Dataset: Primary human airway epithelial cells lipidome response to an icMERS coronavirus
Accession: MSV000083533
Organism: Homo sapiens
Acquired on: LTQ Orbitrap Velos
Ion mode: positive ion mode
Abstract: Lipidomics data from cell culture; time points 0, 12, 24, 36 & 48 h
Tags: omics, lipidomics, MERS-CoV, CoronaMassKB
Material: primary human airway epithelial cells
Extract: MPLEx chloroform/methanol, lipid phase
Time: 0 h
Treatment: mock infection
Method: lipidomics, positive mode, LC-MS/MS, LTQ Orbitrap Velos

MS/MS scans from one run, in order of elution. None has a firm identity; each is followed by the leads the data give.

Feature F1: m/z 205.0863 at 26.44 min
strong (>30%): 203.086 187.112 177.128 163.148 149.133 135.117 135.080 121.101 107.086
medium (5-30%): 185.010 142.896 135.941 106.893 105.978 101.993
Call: Ion formula probably C12H13O3+. The call may need more than this one scan.

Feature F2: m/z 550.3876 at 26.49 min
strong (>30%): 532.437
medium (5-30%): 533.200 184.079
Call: The ion is C28H57NO7P+. Much of the strong signal is not assigned to this ion.

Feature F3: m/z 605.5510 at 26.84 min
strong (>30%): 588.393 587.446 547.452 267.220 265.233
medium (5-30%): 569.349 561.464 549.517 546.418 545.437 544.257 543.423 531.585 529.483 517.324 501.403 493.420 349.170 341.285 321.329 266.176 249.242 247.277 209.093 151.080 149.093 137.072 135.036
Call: Ion formula probably C39H73O4+. A better scan would help confirm this.
